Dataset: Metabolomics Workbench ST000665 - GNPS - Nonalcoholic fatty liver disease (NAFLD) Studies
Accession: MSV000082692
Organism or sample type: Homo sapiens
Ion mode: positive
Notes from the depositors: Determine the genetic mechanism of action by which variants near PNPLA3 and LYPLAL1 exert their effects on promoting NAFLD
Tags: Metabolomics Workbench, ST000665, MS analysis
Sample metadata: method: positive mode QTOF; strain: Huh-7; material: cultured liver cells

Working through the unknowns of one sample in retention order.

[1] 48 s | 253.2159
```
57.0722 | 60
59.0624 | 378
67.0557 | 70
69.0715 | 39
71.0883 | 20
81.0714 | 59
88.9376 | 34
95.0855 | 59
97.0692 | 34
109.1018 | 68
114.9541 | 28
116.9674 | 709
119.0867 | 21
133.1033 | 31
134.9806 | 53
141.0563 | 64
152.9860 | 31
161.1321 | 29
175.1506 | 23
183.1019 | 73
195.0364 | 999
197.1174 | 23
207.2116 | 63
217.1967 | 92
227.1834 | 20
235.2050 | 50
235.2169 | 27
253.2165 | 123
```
Ion formula probably C16H29O2+. The call may need more than this one scan. Some main peaks are unassigned, so the spectrum may be mixed.

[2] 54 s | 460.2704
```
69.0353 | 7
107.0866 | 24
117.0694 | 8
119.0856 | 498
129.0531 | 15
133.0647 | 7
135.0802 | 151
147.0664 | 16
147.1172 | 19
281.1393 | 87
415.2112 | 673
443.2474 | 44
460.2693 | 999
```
Ion formula probably C26H38NO6+. Estimated probability 0.59.
Peak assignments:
  m/z 119.0856 C9H11+
  m/z 135.0802 C9H11O+
  m/z 281.1393 C15H21O5+
  m/z 415.2112 C24H31O6+ (C2H7N lost)
  m/z 460.2693 C26H38NO6+ precursor

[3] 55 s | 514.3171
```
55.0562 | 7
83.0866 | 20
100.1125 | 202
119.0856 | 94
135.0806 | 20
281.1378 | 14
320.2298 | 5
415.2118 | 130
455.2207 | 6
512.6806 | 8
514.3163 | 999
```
Ranked ion formulas (unconfirmed): C30H44NO6+, score 0.64. Assuming C30H44NO6+: main product ions: 415.2118 C24H31O6+, 281.1378 C15H21O5+, 135.0806 C9H11O+, 119.0856 C9H11+, 100.1125 C6H14N+, 83.0866 C6H11+.

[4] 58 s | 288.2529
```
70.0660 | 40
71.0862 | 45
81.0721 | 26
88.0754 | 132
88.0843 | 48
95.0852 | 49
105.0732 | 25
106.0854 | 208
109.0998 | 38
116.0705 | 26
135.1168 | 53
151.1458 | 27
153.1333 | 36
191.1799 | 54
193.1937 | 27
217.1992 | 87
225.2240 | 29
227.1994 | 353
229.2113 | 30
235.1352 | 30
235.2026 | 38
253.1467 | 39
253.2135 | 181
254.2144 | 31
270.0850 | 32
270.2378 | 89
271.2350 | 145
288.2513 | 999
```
Small ions: 116.0705 C5H10NO2+, 88.0754 C4H10NO+, 71.0862 C5H11+, 70.0660 C4H8N+.

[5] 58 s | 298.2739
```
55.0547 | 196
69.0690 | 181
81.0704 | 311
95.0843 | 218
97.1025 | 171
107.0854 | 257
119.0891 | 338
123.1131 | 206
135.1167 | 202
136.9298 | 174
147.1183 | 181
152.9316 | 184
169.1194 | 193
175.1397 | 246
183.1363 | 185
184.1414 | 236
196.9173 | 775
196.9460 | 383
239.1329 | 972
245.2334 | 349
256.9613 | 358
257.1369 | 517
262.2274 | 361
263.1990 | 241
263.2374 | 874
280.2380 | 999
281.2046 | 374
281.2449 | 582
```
Ion formula C18H36NO2+; adduct and structure open. This scan alone may not settle the call.

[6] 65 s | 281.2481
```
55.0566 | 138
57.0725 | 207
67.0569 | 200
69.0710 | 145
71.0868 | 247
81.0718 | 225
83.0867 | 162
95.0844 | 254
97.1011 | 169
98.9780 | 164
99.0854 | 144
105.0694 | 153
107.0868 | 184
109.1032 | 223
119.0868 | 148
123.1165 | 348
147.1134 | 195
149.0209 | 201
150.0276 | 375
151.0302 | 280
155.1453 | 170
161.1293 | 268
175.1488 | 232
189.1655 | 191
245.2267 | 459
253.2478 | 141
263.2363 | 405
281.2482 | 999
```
Ion formula C18H33O2+; adduct and structure open.

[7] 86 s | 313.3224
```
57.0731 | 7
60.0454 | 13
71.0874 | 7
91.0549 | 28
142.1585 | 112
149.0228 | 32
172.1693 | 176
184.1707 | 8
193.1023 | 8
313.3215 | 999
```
C19H41N2O+; most likely C19H40N2O as [M+H]+. No structure assigned. Class: Carboxylic acids and derivatives. Estimated probability 0.87.
Peak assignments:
  m/z 60.0454 C2H6NO+
  m/z 91.0549 C7H7+
  m/z 142.1585 C9H20N+
  m/z 172.1693 C10H22NO+
  m/z 184.1707 C11H22NO+
  m/z 313.3215 C19H41N2O+ precursor

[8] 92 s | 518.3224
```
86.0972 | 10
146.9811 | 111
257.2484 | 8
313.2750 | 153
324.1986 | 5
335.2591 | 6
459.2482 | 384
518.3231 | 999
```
A weak lead: LPC 16:0, C24H50NO7P, [M+Na]+. Estimated probability 0.64.
Peak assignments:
  m/z 146.9811 C2H5NaO4P+
  m/z 313.2750 C19H37O3+
  m/z 459.2482 C21H41NaO7P+ (C3H9N lost)
  m/z 518.3231 C24H50NNaO7P+ precursor

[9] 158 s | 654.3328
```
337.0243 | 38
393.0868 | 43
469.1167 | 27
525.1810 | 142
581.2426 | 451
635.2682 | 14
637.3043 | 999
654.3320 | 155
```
Tentatively CC(C)(C)c1ccc(OP2(=O)OCC3(CO2)COP(=O)(Oc2ccc(C(C)(C)C)cc2C(C)(C)C)OC3)c(C(C)(C)C)c1 (C33H50O8P2, [M+NH4]+). Estimated probability 0.63.
Peak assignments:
  m/z 393.0868 C15H23O8P2+
  m/z 525.1810 C25H35O8P2+
  m/z 581.2426 C29H43O8P2+ (C4H11N lost)
  m/z 637.3043 C33H51O8P2+ (NH3 lost)
  m/z 654.3320 C33H54NO8P2+ precursor
Chance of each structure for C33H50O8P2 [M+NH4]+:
  63% CC(C)(C)c1ccc(OP2(=O)OCC3(CO2)COP(=O)(Oc2ccc(C(C)(C)C)cc2C(C)(C)C)OC3)c(C(C)(C)C)c1
  37% none of these

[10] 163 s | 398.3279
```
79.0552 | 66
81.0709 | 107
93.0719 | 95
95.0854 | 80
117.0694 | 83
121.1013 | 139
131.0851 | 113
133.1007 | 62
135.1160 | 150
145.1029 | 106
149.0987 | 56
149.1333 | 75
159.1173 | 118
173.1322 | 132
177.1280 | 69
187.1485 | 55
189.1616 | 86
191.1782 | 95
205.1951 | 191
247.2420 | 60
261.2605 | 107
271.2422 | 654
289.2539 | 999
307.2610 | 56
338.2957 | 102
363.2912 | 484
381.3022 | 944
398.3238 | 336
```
C23H44NO4+; most likely C23H40O4 as [M+NH4]+. No structure assigned. Class: Glycerolipids. Estimated probability 0.99.
Peak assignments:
  m/z 79.0552 C6H7+
  m/z 81.0709 C6H9+
  m/z 95.0854 C7H11+
  m/z 117.0694 C9H9+
  m/z 121.1013 C9H13+
  m/z 131.0851 C10H11+
  m/z 133.1007 C10H13+
  m/z 149.1333 C11H17+
  m/z 159.1173 C12H15+
  m/z 173.1322 C13H17+
  m/z 177.1280 C12H17O+
  m/z 187.1485 C14H19+
  m/z 205.1951 C15H25+
  m/z 247.2420 C18H31+
  m/z 271.2422 C20H31+
  m/z 289.2539 C20H33O+
  m/z 363.2912 C23H39O3+ (H2O + NH3 lost)
  m/z 381.3022 C23H41O4+ (NH3 lost)
  m/z 398.3238 C23H44NO4+ precursor

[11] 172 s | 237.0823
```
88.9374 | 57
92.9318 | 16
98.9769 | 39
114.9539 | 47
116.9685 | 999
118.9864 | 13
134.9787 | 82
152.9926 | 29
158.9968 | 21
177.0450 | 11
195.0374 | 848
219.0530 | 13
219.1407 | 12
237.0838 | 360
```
Likely calcium adduct ion: CaC8H21O3S+. Estimated probability 0.93.

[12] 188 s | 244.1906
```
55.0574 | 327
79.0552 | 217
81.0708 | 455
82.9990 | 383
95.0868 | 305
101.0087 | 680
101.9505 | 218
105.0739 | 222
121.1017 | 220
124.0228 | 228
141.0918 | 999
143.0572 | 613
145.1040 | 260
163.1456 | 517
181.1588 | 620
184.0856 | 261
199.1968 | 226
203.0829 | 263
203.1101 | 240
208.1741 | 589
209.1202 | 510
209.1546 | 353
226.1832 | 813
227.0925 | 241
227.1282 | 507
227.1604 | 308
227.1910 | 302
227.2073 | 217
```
Neutral losses: H2O + NH3 to 209.1546. Small ions: 95.0868 C7H11+, 81.0708 C6H9+.

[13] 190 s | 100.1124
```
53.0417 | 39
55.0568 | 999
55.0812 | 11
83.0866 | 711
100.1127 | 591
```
Ion formula C6H14N+; adduct and structure open.

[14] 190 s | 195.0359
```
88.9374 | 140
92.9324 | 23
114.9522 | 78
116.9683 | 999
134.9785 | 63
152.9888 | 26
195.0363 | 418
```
Reads as inorganic or metal-containing ion. Estimated probability 0.80.

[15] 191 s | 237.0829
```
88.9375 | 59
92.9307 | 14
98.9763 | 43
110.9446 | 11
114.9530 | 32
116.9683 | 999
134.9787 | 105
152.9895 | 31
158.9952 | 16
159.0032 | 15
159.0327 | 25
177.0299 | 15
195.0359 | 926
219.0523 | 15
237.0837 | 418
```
Likely calcium adduct ion: CaC8H21O3S+. Estimated probability 0.93.

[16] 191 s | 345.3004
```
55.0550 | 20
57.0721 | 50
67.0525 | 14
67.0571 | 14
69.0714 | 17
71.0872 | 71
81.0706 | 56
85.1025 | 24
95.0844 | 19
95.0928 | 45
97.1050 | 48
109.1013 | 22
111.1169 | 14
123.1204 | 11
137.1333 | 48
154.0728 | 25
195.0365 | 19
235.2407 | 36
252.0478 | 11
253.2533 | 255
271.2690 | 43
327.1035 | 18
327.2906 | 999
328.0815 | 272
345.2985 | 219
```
A weak lead: MG 17:0, C20H40O4, [M+H]+. This scan alone may not settle the call. Estimated probability 0.68.
Peak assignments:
  m/z 81.0706 C6H9+
  m/z 137.1333 C10H17+
  m/z 253.2533 C17H33O+ (C3H8O3 lost)
  m/z 327.2906 C20H39O3+ (H2O lost)
  m/z 345.2985 C20H41O4+ precursor

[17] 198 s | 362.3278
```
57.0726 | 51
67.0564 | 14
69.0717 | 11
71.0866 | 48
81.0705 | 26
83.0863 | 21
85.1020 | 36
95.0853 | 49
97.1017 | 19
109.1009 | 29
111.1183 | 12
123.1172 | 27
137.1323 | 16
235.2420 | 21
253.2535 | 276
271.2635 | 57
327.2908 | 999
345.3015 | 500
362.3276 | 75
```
Probably MG 17:0, C20H40O4, as [M+NH4]+. Estimated probability 0.83.
Peak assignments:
  m/z 71.0866 C5H11+
  m/z 95.0853 C7H11+
  m/z 253.2535 C17H33O+
  m/z 271.2635 C17H35O2+ (C3H9NO2 lost)
  m/z 327.2908 C20H39O3+ (H2O + NH3 lost)
  m/z 345.3015 C20H41O4+ (NH3 lost)
  m/z 362.3276 C20H44NO4+ precursor

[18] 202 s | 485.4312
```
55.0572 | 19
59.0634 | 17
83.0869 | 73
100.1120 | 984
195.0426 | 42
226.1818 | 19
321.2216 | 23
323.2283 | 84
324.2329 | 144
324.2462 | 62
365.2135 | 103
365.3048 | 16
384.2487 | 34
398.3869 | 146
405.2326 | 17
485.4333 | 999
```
Small ions: 100.1120 C6H14N+. Ranked ion formulas (unconfirmed): C28H57N2O4+, score 0.23.

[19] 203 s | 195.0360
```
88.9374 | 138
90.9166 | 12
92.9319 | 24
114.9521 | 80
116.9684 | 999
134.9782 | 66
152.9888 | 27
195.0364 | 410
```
Reads as inorganic or metal-containing ion. Estimated probability 0.80.
